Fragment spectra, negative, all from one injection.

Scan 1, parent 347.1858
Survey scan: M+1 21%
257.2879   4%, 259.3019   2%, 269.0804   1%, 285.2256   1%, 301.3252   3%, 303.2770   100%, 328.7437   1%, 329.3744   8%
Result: Tentative composition C20H27O5-. Some main peaks are unassigned, so the spectrum may be mixed. Retention time: 70.0 min. Energy setting: 35.

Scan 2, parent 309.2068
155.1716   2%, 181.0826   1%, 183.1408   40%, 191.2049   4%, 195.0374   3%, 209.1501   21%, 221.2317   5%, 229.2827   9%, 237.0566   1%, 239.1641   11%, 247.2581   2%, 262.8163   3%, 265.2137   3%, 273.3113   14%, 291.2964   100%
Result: Tentative composition C18H29O4-. Some main peaks are unassigned, so the spectrum may be mixed. Retention time: 70.2 min. Energy setting: 35.

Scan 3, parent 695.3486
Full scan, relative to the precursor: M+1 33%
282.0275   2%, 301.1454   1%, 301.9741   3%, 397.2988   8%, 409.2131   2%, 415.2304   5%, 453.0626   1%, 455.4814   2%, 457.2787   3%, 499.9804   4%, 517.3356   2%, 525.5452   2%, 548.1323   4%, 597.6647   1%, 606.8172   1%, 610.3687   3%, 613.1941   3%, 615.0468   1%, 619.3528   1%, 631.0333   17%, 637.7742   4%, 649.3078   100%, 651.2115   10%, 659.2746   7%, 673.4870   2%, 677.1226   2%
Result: Tentative composition C32H55O16-. Confidence 0.54. Retention time: 70.0 min. Energy setting: 35.
Assigned peaks: 649.3078 C30H49O15- (loss of C2H6O)

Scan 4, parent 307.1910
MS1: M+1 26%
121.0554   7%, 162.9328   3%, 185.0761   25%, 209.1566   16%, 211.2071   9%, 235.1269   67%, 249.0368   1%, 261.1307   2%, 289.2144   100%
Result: Tentative composition C18H27O4-. A better scan would help confirm this. Some main peaks are unassigned, so the spectrum may be mixed. Retention time: 70.3 min. Energy setting: 35.

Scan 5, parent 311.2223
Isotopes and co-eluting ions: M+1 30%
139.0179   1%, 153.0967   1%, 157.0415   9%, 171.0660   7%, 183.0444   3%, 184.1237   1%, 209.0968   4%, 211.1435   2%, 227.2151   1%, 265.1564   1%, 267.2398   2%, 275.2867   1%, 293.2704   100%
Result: The ion is C18H31O4-. A better scan would help confirm this. Some main peaks are unassigned, so the spectrum may be mixed. Retention time: 70.3 min. Energy setting: 35.

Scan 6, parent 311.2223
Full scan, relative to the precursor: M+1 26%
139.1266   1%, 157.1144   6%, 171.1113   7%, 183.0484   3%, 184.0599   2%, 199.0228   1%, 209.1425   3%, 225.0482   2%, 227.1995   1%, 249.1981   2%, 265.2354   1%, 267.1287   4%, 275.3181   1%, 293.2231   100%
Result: Tentative composition C18H31O4-. Some main peaks are unassigned, so the spectrum may be mixed. Retention time: 70.2 min. Energy setting: 35.

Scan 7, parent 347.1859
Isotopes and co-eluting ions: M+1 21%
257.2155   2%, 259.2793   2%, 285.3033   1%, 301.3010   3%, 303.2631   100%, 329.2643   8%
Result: Tentative composition C20H27O5-. Some main peaks are unassigned, so the spectrum may be mixed. Retention time: 70.0 min. Energy setting: 35.

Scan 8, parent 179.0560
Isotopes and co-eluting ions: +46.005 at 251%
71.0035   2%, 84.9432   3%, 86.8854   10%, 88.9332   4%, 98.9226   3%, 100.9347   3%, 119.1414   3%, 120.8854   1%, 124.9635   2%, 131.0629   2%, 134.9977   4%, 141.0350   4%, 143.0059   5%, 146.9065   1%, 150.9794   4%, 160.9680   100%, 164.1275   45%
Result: Tentative composition C6H11O6-. Some main peaks are unassigned, so the spectrum may be mixed. Retention time: 70.1 min. Energy setting: 35.

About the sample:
Listed for the study as a whole: Petroselinum crispum, blank sample
Mass spectrometer: LTQ-FT (Thermo Fisher Scientific)
Sample metadata: organism: Petroselinum crispum; tissue: shoot; treatment: cultivation shelf grown
Study: LC-MS analysis of parsley
Repository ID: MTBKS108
